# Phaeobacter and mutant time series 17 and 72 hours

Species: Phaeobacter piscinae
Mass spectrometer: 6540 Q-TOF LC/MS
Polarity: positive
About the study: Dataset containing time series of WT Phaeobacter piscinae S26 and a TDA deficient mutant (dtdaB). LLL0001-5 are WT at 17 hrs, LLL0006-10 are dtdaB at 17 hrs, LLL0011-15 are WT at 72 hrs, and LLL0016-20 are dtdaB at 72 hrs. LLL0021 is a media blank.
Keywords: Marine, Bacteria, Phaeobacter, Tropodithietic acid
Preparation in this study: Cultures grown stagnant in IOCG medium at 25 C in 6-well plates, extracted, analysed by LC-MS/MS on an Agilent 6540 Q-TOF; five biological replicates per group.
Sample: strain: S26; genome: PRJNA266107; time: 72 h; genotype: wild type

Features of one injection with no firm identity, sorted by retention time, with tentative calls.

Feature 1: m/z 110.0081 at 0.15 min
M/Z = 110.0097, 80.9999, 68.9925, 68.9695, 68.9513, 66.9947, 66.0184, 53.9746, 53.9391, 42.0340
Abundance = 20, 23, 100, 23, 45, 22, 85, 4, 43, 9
Tentative composition CH4NO5+. This scan alone may not settle the call. Some main peaks are unassigned, so the spectrum may be mixed.

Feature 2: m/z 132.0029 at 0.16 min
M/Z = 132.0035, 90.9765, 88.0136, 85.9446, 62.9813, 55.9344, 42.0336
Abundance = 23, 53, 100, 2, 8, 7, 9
Reads as inorganic or metal-containing ion. This scan alone may not settle the call.

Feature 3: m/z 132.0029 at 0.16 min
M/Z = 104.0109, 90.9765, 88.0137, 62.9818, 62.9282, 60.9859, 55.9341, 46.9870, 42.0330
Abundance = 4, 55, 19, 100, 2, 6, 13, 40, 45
Reads as inorganic or metal-containing ion.
